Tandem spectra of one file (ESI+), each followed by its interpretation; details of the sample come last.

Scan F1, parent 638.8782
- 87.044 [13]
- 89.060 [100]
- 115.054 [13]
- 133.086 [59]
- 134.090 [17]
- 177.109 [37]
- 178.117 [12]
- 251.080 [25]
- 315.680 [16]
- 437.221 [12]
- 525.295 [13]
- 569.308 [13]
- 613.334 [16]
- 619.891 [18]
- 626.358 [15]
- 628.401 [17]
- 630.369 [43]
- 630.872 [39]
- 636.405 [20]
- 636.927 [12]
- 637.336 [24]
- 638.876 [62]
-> Small ions: 133.086 C6H13O3+, 115.054 C9H7+, 89.060 C4H9O2+, 87.044 C4H7O2+. Formula: undetermined. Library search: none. Observed at 3.5 min.

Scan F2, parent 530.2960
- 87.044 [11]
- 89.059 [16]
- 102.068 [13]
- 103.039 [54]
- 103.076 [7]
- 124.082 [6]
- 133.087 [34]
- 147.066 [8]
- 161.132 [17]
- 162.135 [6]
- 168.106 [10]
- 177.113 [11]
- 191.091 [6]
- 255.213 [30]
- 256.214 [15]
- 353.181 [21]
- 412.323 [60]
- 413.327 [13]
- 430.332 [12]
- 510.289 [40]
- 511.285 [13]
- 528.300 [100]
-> Neutral losses: HF to 510.289. Small ions: 161.132 C12H17+, 103.076 C5H11O2+, 103.039 C4H7O3+, 89.059 C4H9O2+, 87.044 C4H7O2+. Formula: undetermined. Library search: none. Observed at 3.5 min.

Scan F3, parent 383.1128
- 137.061 [12]
- 155.050 [8] = C11H7O+
- 167.034 [23] = C8H7O4+
- 173.060 [7] = C11H9O2+
- 177.053 [7]
- 187.076 [9] = C12H11O2+
- 199.080 [7]
- 215.069 [11]
- 229.049 [8] = C13H9O4+
- 230.021 [9]
- 233.077 [7]
- 243.068 [11]
- 244.071 [7]
- 245.045 [36] = C13H9O5+
- 312.103 [8]
- 339.086 [11] = C19H15O6+
- 351.084 [7]
- 355.117 [62] = C20H19O6+
- 356.120 [15]
- 365.096 [17]
- 381.120 [8]
- 383.113 [100] = C21H19O7+ precursor
-> Tentative composition C21H19O7+. (p = 0.87). Observed at 3.6 min.

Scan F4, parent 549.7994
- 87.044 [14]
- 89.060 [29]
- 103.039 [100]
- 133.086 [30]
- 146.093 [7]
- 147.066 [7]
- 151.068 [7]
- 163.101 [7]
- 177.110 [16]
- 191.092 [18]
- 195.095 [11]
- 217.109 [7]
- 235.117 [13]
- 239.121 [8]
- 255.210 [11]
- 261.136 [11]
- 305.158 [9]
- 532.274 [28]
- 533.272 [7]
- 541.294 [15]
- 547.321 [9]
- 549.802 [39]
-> Small ions: 103.039 C4H7O3+, 89.060 C4H9O2+, 87.044 C4H7O2+. Formula: undetermined. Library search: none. Observed at 3.6 min.

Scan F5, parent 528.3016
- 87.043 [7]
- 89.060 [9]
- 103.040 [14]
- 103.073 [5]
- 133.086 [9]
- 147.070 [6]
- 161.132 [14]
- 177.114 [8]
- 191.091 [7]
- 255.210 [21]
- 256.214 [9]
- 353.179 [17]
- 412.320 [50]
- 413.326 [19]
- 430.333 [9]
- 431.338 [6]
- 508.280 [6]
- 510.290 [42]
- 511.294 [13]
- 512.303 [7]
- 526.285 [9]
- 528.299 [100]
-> Neutral losses: H2O to 510.290. Small ions: 161.132 C12H17+, 103.040 C4H7O3+, 89.060 C4H9O2+, 87.043 C4H7O2+. Formula candidates: C27H46NO7S+ 0.20. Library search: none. Observed at 3.6 min.

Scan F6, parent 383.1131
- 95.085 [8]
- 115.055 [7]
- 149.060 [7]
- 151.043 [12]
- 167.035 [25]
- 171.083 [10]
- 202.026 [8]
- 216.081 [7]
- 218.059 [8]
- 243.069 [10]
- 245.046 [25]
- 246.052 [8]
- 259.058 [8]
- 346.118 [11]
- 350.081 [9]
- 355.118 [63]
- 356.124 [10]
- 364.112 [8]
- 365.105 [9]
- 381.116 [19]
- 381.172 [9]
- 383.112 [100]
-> C21H19O7+; most likely C21H18O7 as [M+H]+. No structure assigned. Observed at 3.6 min.

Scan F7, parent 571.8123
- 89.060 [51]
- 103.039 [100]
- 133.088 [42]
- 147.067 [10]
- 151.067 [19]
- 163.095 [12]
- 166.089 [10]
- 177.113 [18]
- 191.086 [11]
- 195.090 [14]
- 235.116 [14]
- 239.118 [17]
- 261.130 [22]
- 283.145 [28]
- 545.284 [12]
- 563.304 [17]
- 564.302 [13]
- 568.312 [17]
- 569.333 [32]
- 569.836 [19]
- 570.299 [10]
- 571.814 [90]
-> Small ions: 103.039 C4H7O3+, 89.060 C4H9O2+. Formula: undetermined. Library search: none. Observed at 3.6 min.

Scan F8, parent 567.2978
- 80.055 [8]
- 87.046 [12]
- 89.060 [28]
- 103.039 [39] = C4H7O3+
- 131.073 [10]
- 133.086 [40]
- 166.095 [7]
- 177.112 [28]
- 191.088 [9]
- 221.136 [15]
- 235.115 [14] = C14H19OS+
- 243.150 [9]
- 247.134 [6] = C15H19O3+
- 297.151 [6] = C16H25O3S+
- 387.254 [14]
- 388.256 [9]
- 469.335 [15]
- 470.333 [8]
- 551.276 [6]
- 564.814 [9]
- 565.319 [14]
- 567.296 [100] = C30H47O8S+ precursor
-> Tentative composition C30H47O8S+. This scan alone may not settle the call. (p = 0.67). Observed at 3.6 min.
Chance of each structure for C30H46O8S [M+H]+: CC1(C(=O)O)CC(O)C2(C)CCC3(C)C(=CC(=O)C4C5(C)CCC(OS(=O)(=O)O)C(C)(C)C5CCC43C)C2C1: 0.09; CC1(C(=O)O)CCC2(C)C(O)CC3(C)C(=CC(=O)C4C5(C)CCC(OS(=O)(=O)O)C(C)(C)C5CCC43C)C2C1: 0.06; CC(=O)OC1CC2C(CCC3CC(OS(C)(=O)=O)CCC32C)C2CC3OC4(OCC(C)CC4=O)C(C)C3C12C: 0.05; not listed: 0.80

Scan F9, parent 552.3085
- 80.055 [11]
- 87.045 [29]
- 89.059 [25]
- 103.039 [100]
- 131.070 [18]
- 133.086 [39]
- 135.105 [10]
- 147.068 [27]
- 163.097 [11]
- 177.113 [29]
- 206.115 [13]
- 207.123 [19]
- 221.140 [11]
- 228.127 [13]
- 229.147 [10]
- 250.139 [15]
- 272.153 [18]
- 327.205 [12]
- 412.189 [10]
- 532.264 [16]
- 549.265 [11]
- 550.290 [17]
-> Small ions: 103.039 C4H7O3+, 87.045 C4H7O2+. Formula: undetermined. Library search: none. Observed at 3.6 min.

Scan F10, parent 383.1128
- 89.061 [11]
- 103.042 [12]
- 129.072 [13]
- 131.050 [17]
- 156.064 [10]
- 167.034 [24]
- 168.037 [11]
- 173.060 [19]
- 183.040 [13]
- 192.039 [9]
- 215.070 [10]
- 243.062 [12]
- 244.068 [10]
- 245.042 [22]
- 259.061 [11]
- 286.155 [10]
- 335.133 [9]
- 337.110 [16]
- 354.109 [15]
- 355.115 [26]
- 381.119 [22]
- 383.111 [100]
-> Tentative composition C21H19O7+. This scan alone may not settle the call. Observed at 3.6 min.

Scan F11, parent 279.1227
- 105.071 [8] = C8H9+
- 113.061 [13] = C6H9O2+
- 131.051 [15]
- 132.058 [2]
- 145.067 [3]
- 149.060 [100] = C9H9O2+
- 150.061 [8]
- 172.098 [3]
- 199.062 [3]
- 230.043 [2]
- 244.084 [2]
- 248.932 [2]
- 261.112 [62] = C15H17O4+
- 262.117 [13]
- 263.113 [2]
- 279.122 [33] = C15H19O5+ precursor
-> C15H19O5+; most likely C15H18O5 as [M+H]+. No structure assigned. (p = 0.90). Observed at 3.6 min.
Chance of each structure for C15H18O5 [M+H]+: CC(CC(=O)CC(C)c1ccc(C(=O)O)cc1)C(=O)O (in silico): 0.15; not listed: 0.85

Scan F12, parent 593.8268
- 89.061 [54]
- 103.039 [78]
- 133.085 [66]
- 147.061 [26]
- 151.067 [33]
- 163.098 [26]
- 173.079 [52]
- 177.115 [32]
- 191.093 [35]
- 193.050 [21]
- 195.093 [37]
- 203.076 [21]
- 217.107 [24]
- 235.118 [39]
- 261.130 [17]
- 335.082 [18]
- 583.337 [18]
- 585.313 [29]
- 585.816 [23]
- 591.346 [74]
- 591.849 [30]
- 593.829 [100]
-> Small ions: 103.039 C4H7O3+, 89.061 C4H9O2+. Formula: undetermined. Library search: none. Observed at 3.6 min.

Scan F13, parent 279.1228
- 83.086 [4]
- 105.039 [2]
- 105.072 [10]
- 107.928 [3]
- 113.060 [9] = C6H9O2+
- 114.063 [2]
- 123.119 [3]
- 131.050 [17] = C9H7O+
- 132.059 [6]
- 149.060 [100] = C9H9O2+
- 150.061 [9]
- 154.104 [2]
- 163.136 [2]
- 196.100 [2]
- 200.083 [3]
- 229.063 [3]
- 243.103 [3]
- 261.113 [73] = C15H17O4+
- 262.115 [15]
- 263.124 [2]
- 272.104 [3]
- 279.121 [32] = C15H19O5+ precursor
-> C15H19O5+; most likely C15H18O5 as [M+H]+. No structure assigned. (p = 0.89). Observed at 3.6 min.
Chance of each structure for C15H18O5 [M+H]+: CC(CC(=O)CC(C)c1ccc(C(=O)O)cc1)C(=O)O (in silico): 0.15; not listed: 0.85

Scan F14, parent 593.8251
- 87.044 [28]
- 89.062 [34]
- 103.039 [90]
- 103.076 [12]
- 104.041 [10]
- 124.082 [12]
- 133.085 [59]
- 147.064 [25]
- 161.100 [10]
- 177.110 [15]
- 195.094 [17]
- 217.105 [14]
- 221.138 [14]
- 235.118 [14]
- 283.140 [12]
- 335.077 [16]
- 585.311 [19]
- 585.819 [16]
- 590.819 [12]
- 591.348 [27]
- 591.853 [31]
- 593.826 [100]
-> Small ions: 103.076 C5H11O2+, 103.039 C4H7O3+, 87.044 C4H7O2+. Formula: undetermined. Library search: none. Observed at 3.6 min.

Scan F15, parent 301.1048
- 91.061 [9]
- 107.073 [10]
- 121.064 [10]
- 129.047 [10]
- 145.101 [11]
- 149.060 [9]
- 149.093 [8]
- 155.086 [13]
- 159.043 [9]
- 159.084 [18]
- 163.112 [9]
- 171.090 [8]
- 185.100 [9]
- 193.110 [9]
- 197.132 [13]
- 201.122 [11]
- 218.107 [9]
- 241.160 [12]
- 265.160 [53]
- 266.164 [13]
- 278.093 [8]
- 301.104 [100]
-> Tentative composition C15H18NaO5+. Observed at 3.6 min.

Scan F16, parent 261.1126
- 85.067 [3]
- 104.060 [3]
- 105.069 [9] = C8H9+
- 113.060 [7] = C6H9O2+
- 121.065 [5] = C8H9O+
- 129.071 [2]
- 131.049 [5] = C9H7O+
- 132.058 [8]
- 135.043 [3]
- 146.070 [2]
- 149.060 [45] = C9H9O2+
- 150.062 [4]
- 154.074 [2]
- 159.079 [3]
- 171.118 [2] = C13H15+
- 178.067 [2]
- 187.078 [2]
- 200.052 [2]
- 215.104 [2]
- 243.099 [5]
- 245.118 [3]
- 261.113 [100] = C15H17O4+ precursor
-> The ion is C15H17O4+. This scan alone may not settle the call. (p = 0.96). Observed at 3.6 min.

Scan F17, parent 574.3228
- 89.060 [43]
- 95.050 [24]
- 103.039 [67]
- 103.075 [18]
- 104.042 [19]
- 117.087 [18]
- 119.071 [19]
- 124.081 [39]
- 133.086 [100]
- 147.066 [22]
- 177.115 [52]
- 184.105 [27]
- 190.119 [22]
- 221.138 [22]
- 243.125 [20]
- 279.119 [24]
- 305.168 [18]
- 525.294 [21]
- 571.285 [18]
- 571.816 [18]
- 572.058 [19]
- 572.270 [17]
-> Small ions: 103.039 C4H7O3+, 95.050 C6H7O+, 89.060 C4H9O2+. Formula: undetermined. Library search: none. Observed at 3.6 min.

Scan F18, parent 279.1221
- 105.070 [11] = C8H9+
- 113.059 [16] = C6H9O2+
- 116.062 [4]
- 131.051 [27]
- 133.102 [5] = C10H13+
- 136.044 [5]
- 149.061 [100] = C9H9O2+
- 150.064 [7]
- 161.135 [4]
- 172.083 [5]
- 200.079 [5]
- 215.769 [5]
- 228.054 [6]
- 240.093 [4]
- 245.134 [6]
- 251.011 [4]
- 255.092 [5]
- 257.027 [5]
- 261.111 [67] = C15H17O4+
- 262.118 [15]
- 263.114 [5]
- 279.121 [50] = C15H19O5+ precursor
-> Tentative composition C15H19O5+. This scan alone may not settle the call. (p = 0.80). Observed at 3.6 min.

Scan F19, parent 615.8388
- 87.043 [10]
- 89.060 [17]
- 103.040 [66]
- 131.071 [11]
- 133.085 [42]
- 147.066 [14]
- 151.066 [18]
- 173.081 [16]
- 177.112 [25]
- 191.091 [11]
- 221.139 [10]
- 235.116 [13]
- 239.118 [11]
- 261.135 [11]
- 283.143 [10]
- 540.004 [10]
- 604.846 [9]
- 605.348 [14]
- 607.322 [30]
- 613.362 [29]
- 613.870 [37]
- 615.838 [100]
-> Small ions: 131.071 C6H11O3+, 103.040 C4H7O3+, 89.060 C4H9O2+, 87.043 C4H7O2+. Formula: undetermined. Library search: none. Observed at 3.6 min.

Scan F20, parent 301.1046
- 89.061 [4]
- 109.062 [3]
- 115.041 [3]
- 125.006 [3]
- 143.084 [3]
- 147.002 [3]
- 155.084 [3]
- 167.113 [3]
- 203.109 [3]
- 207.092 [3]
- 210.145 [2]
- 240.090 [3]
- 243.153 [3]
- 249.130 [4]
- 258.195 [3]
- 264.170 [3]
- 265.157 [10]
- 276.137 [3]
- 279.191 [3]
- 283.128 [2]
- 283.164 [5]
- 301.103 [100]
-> Tentative composition C15H18NaO5+. Observed at 3.7 min.

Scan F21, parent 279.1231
- 86.100 [2]
- 105.070 [11] = C8H9+
- 113.060 [10] = C6H9O2+
- 121.017 [3]
- 131.050 [17] = C9H7O+
- 132.055 [3]
- 143.079 [3]
- 145.068 [4]
- 149.059 [100] = C9H9O2+
- 150.065 [14]
- 159.079 [4]
- 161.135 [2]
- 163.114 [2]
- 169.067 [3]
- 243.101 [3]
- 256.055 [2]
- 261.113 [92] = C15H17O4+
- 262.116 [19]
- 263.131 [6]
- 276.169 [2]
- 279.123 [48] = C15H19O5+ precursor
-> C15H19O5+; most likely C15H18O5 as [M+H]+. No structure assigned. (p = 0.89). Observed at 3.7 min.
Chance of each structure for C15H18O5 [M+H]+: CC(CC(=O)CC(C)c1ccc(C(=O)O)cc1)C(=O)O (in silico): 0.15; not listed: 0.85

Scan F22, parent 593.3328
- 89.059 [3]
- 133.086 [2]
- 164.070 [3]
- 180.103 [2]
- 211.123 [4]
- 212.129 [4]
- 225.140 [4]
- 271.143 [2]
- 283.143 [3]
- 285.163 [9] = C22H21+
- 286.157 [3]
- 343.165 [100] = C19H23N2O4+
- 344.172 [65] = C19H24N2O4+•
- 345.179 [15] = C14H25N4O6+
- 346.181 [4]
- 466.237 [4]
- 467.239 [5]
- 468.249 [7] = C26H34N3O5+
- 469.256 [6]
- 470.264 [8] = C26H36N3O5+
- 591.319 [41]
- 593.333 [44] = C33H45N4O6+ precursor
-> C33H45N4O6+; most likely C33H44N4O6 as [M+H]+. No structure assigned. (p = 0.86). Observed at 3.7 min.
Chance of each structure for C33H44N4O6 [M+H]+: CCC1=C(C)C(=O)NC1CC1=NC(=Cc2[nH]c(CC3NC(=O)C(CC)C3C)c(C)c2CCC(=O)O)C(CCC(=O)O)=C1C (in silico): 0.12; CCC=C(C)C(Cc1[nH]c(C=C2N=C(CC3NC(=O)C(C)=C3CC)C(C)=C2CCC(=O)O)c(CCC(=O)O)c1C)NC=O: 0.04; not listed: 0.84

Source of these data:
Organism: Homo sapiens
Mass spectrometer: maXis impact HD
Method: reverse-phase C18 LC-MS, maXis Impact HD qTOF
Material: stool (fecal swab)
Extract: 90% ethanol-water
Title: American Gut Phase 1 - Metabolomics
